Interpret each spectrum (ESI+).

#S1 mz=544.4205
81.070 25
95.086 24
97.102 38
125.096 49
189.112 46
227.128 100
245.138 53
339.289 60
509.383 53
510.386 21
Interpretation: Mass differences fit H2O + NH3 to 509.383. Fragments: 339.289 C21H39O3+, 227.128 C12H19O4+. Ion formula probably C30H58NO7+. RT = 352 s

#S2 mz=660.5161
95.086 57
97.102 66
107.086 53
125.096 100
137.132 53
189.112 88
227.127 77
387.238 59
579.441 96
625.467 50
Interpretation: Fragments with one fitting formula: 137.132 C10H17+, 107.086 C8H11+, 97.102 C7H13+, 95.086 C7H11+. No confident formula. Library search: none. RT = 364 s

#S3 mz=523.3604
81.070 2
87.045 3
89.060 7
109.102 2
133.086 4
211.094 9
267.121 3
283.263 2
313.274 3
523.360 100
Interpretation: Fragment formulas: 313.274 C19H37O3+, 283.263 C18H35O2+, 267.121 C12H20NaO5+, 211.094 C9H16NaO4+, 87.045 C4H7O2+, 81.070 C6H9+. Ion formula probably C28H52NaO7+. RT = 351 s

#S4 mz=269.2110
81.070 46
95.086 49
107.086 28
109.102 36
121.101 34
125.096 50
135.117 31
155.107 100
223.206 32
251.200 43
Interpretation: Mass differences fit H2O to 251.200, CH2O2 to 223.206. Peaks explained: 155.107 C9H15O2+, 95.086 C7H11+. A weak lead: FA 16:2;O, C16H28O3, [M+H]+. RT = 312 s

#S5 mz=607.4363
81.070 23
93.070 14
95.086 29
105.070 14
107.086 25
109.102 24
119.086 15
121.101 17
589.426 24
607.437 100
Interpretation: Mass differences fit H2O to 589.426. Ranked ion formulas (unconfirmed): C39H59O5+ (91% of fragment height). Assuming C39H59O5+: assigned ions: 107.086 C8H11+, 95.086 C7H11+. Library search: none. RT = 343 s

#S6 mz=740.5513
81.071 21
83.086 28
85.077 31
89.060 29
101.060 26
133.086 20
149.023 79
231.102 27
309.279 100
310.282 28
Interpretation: Fragments: 309.279 C20H37O2+, 149.023 C8H5O3+, 89.060 C4H9O2+, 83.086 C6H11+. Ion formula probably C38H78NO12+. RT = 351 s

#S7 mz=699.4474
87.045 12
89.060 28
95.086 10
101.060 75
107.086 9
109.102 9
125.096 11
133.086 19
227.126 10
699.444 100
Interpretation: Fragments with one fitting formula: 133.086 C6H13O3+, 109.102 C8H13+, 107.086 C8H11+, 101.060 C5H9O2+, 95.086 C7H11+, 89.060 C4H9O2+, 87.045 C4H7O2+. Possible markers: 133.086 (polyethylene glycol unit), 89.060 (polyethylene glycol unit). Ranked ion formulas (unconfirmed): C41H63O9+ (95% of fragment height). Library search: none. RT = 314 s

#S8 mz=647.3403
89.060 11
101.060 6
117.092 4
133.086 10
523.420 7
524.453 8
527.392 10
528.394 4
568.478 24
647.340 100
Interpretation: Fragments with one fitting formula: 133.086 C6H13O3+, 101.060 C5H9O2+, 89.060 C4H9O2+. Possible markers: 133.086 (polyethylene glycol unit), 89.060 (polyethylene glycol unit). No confident formula. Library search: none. RT = 365 s

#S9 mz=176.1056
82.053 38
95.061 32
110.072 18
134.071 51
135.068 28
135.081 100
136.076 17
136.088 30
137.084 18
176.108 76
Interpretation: Fragments with one fitting formula: 136.076 C8H10NO+, 134.071 C7H8N3+, 110.072 C5H8N3+. Possible markers: 136.076 (tyrosine immonium), 110.072 (histidine immonium). No confident formula. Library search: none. RT = 347 s

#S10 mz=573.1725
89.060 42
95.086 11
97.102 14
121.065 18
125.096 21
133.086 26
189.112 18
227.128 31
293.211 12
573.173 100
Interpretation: C30H30NaO10+; most likely C30H30O10 as [M+Na]+. No structure assigned. Another ion of the same compound would help confirm this. RT = 318 s

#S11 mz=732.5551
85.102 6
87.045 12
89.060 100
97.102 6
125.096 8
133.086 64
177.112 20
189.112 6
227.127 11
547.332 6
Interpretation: Fragments with one fitting formula: 133.086 C6H13O3+, 97.102 C7H13+, 89.060 C4H9O2+, 87.045 C4H7O2+, 85.102 C6H13+. Possible markers: 133.086 (polyethylene glycol unit), 89.060 (polyethylene glycol unit). Ranked ion formulas (unconfirmed): C40H79NO8P+ (89% of fragment height). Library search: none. RT = 327 s

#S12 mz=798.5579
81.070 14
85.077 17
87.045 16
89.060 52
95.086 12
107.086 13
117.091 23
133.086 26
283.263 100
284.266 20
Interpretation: C40H80NO14+; most likely C40H76O14 as [M+NH4]+. No structure assigned. This scan alone may not settle the call. RT = 349 s.
Structure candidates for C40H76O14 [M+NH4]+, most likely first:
CCCCCCCCCCCCCCCC(=O)OCCOCCOCCOCCOCCOCCOCCOCCOCCOC(=O)CCCCC(=O)O 11%
other 89%

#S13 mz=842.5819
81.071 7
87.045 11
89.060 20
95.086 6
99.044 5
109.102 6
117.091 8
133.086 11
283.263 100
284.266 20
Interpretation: Ion formula probably C42H84NO15+. Another ion of the same compound would help confirm this. RT = 347 s

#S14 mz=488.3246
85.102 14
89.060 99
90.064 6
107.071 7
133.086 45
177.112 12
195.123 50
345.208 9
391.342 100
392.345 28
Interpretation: Fragments: 391.342 C22H47O5+, 195.123 C8H19O5+, 133.086 C6H13O3+, 89.060 C4H9O2+. Likely CCCCCCCCCCCCCCOCCOCCOCCOCCOS(=O)(=O)O or a close isomer (C22H46O8S, [M+NH4]+). Likely class: Organic sulfuric acids and derivatives. RT = 361 s.
Structure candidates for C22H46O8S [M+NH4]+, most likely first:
CCCCCCCCCCCCCCOCCOCCOCCOCCOS(=O)(=O)O 73%
other 27%

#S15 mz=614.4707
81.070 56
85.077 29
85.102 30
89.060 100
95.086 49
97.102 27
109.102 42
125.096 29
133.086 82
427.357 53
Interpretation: Fragments with one fitting formula: 133.086 C6H13O3+, 109.102 C8H13+, 97.102 C7H13+, 95.086 C7H11+, 89.060 C4H9O2+, 85.102 C6H13+, 85.077 C4H9N2+, 81.070 C6H9+. Possible markers: 133.086 (polyethylene glycol unit), 89.060 (polyethylene glycol unit). No confident formula. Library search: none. RT = 350 s

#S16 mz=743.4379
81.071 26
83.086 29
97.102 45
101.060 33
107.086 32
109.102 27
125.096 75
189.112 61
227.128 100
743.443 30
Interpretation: Fragments with one fitting formula: 109.102 C8H13+, 107.086 C8H11+, 101.060 C5H9O2+, 97.102 C7H13+, 83.086 C6H11+, 81.071 C6H9+. Ranked ion formulas (unconfirmed): C42H63O11+ (93% of fragment height). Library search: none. RT = 312 s

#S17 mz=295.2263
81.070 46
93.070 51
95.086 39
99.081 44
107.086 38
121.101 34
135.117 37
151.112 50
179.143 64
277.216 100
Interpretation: Mass differences fit H2O to 277.216. A weak lead: FA 18:3;O, C18H30O3, [M+H]+. RT = 319 s

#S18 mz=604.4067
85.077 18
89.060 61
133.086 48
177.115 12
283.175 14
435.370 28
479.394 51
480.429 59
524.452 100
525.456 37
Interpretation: Mass differences fit SO3 to 524.452. Ion formula probably C28H62NO10S+. This spectrum alone may not be enough to confirm it. RT = 364 s

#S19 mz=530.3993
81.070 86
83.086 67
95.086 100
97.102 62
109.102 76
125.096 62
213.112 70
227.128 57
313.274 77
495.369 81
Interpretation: Fragments with one fitting formula: 109.102 C8H13+, 97.102 C7H13+, 95.086 C7H11+, 83.086 C6H11+, 81.070 C6H9+. No confident formula. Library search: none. RT = 351 s

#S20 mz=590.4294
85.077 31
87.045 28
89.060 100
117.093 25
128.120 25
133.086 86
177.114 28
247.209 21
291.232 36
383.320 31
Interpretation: Fragments with one fitting formula: 133.086 C6H13O3+, 89.060 C4H9O2+. Possible markers: 133.086 (polyethylene glycol unit), 89.060 (polyethylene glycol unit). No confident formula. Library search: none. RT = 371 s

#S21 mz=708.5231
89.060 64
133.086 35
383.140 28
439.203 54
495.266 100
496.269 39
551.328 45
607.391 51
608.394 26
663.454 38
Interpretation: Fragments with one fitting formula: 133.086 C6H13O3+, 89.060 C4H9O2+. Possible markers: 133.086 (polyethylene glycol unit), 89.060 (polyethylene glycol unit). No confident formula. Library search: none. RT = 364 s

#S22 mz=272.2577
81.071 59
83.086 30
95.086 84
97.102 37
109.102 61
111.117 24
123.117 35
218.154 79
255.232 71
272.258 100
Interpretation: Mass differences fit NH3 to 255.232. Fragments: 255.232 C16H31O2+, 123.117 C9H15+, 109.102 C8H13+, 97.102 C7H13+, 95.086 C7H11+, 81.071 C6H9+. Ion formula C16H34NO2+; adduct and structure open. RT = 321 s

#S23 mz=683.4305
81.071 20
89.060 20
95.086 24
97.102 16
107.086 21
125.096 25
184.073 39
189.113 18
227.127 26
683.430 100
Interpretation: Fragments with one fitting formula: 107.086 C8H11+, 97.102 C7H13+, 95.086 C7H11+, 89.060 C4H9O2+, 81.071 C6H9+. Possible markers: 89.060 (polyethylene glycol unit). No confident formula. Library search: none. RT = 314 s

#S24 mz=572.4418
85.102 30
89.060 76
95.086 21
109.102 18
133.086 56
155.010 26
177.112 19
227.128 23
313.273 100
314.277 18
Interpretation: Fragments with one fitting formula: 133.086 C6H13O3+, 109.102 C8H13+, 95.086 C7H11+, 89.060 C4H9O2+, 85.102 C6H13+. Possible markers: 133.086 (polyethylene glycol unit), 89.060 (polyethylene glycol unit). No confident formula. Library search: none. RT = 308 s

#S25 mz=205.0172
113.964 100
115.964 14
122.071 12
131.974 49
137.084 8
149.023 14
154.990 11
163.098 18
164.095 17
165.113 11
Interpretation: Reads as iron adduct ion (FeC7H9N4+). RT = 368 s

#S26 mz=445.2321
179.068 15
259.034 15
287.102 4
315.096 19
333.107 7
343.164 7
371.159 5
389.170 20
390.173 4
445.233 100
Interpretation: Mass differences fit C4H8 to 389.170. Peaks explained: 389.170 C16H31NaO7P+, 315.096 C12H21NaO6P+, 179.068 C8H12NaO3+. [M+Na]+ of C20H39O7P; best candidate, uncertain: dibutyl 2-dibutoxyphosphorylbutanedioate, CCCCOC(=O)CC(C(=O)OCCCC)P(=O)(OCCCC)OCCCC. Likely class: Organic phosphonic acids and derivatives. RT = 333 s.
Structure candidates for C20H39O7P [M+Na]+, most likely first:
dibutyl 2-dibutoxyphosphorylbutanedioate, CCCCOC(=O)CC(C(=O)OCCCC)P(=O)(OCCCC)OCCCC 52%
CC(C)COC(=O)CC(C(=O)OCC(C)C)P(=O)(OCC(C)C)OCC(C)C (in silico) 6%
other 42%

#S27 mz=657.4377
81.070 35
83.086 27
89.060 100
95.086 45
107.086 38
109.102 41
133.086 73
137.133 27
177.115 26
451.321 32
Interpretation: Ranked ion formulas (unconfirmed): C39H61O8+ (91% of fragment height). Top candidate: [M+H]+ of C39H60O8. Assuming C39H61O8+: peaks explained: 109.102 C8H13+, 107.086 C8H11+, 95.086 C7H11+. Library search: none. RT = 326 s

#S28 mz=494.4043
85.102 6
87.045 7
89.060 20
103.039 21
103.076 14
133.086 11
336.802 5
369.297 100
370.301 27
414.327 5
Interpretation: Ion formula C26H56NO7+; adduct and structure open. This scan alone may not settle the call. Some main peaks are unassigned, so the spectrum may be mixed. RT = 357 s

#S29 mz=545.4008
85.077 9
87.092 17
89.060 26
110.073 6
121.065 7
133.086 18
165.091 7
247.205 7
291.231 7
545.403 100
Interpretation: C28H58NaO8+; most likely C28H58O8 as [M+Na]+. No structure assigned. Likely class: Organooxygen compounds. Another ion of the same compound would help confirm this. RT = 366 s

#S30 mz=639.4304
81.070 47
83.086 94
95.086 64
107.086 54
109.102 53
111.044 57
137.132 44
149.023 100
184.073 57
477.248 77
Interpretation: Fragments with one fitting formula: 137.132 C10H17+, 111.044 C6H7O2+, 109.102 C8H13+, 107.086 C8H11+, 95.086 C7H11+, 83.086 C6H11+, 81.070 C6H9+. No confident formula. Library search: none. RT = 313 s

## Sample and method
Source given for the study: environmental samples
MS platform: Q Exactive
Study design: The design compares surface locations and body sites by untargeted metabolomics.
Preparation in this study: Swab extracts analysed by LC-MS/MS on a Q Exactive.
Material: car surface swab
Area: driver
Dataset: MS Human habitat Group 3
Keywords: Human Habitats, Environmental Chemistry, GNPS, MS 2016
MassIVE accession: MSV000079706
